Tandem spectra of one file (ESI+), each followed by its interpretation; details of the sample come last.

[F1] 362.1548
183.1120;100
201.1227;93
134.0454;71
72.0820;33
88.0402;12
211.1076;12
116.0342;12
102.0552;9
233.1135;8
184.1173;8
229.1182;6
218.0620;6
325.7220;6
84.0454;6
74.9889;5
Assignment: Best ion formula, uncertain: C14H24N3O8+. The call may need more than this one scan. RT = 130 s Collision energy 30.

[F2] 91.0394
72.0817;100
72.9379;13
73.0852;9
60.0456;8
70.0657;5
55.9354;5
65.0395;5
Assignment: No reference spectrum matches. Formula: undetermined. RT = 116 s Collision energy 30.

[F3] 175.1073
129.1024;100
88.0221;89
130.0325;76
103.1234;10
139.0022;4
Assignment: The ion is C7H15N2O3+. Some main peaks are unassigned, so the spectrum may be mixed. RT = 121 s Collision energy 30.

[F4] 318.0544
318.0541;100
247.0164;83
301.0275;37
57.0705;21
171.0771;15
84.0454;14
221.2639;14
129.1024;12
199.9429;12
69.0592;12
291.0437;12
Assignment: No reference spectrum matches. Formula: undetermined. Fragments with one fitting formula: 57.0705 C4H9+. RT = 140 s Collision energy 30.

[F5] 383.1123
136.0624;100 C5H6N5+
248.0580;78
250.0936;19 C10H12N5O3+
188.0386;15 C7H10NO3S+
204.0681;8
142.0501;7 C6H8NO3+
97.0289;5 C5H5O2+
249.0609;4
Assignment: Ion C14H19N6O5S+, likely [M+H]+ of C14H18N6O5S; structure open. RT = 138 s Collision energy 30.

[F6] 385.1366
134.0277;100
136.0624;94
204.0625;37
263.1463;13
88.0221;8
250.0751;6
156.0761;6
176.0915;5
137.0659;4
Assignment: The ion is C18H22N2NaO6+. This ion alone may not settle the call. RT = 135 s Collision energy 30.

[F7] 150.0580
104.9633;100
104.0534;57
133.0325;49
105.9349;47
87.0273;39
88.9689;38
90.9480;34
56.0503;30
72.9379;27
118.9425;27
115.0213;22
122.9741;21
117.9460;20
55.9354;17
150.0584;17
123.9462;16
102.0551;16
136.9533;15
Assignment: The ion is C5H12NO2S+. Some main peaks are unassigned, so the spectrum may be mixed. RT = 125 s Collision energy 30.

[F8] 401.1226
97.0291;100 C5H5O2+
136.0624;68 C5H6N5+
134.0278;15 C4H8NO2S+
150.0219;8 C4H8NO3S+
266.0693;6 C9H16NO6S+
238.0379;6
88.0221;5 C3H6NS+
256.0507;5 C8H10N5O3S+
Assignment: Tentatively Nc1ncnc2c1ncn2C1OC(CS(=O)CCC(N)C(=O)O)C(O)C1O (C14H20N6O6S, [M+H]+). RT = 137 s Collision energy 30.
Structure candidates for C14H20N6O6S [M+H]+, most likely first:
0.64 Nc1ncnc2c1ncn2C1OC(CS(=O)CCC(N)C(=O)O)C(O)C1O
0.36 not listed

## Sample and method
Sample origin: Homo sapiens
Mass spectrometer: Agilent 6545 QTOF
Genotype: KDM2B knockdown (shKDM2B)
Extract: 80% methanol
Material: breast cancer cells
Strain: MDA-MB-231
Sample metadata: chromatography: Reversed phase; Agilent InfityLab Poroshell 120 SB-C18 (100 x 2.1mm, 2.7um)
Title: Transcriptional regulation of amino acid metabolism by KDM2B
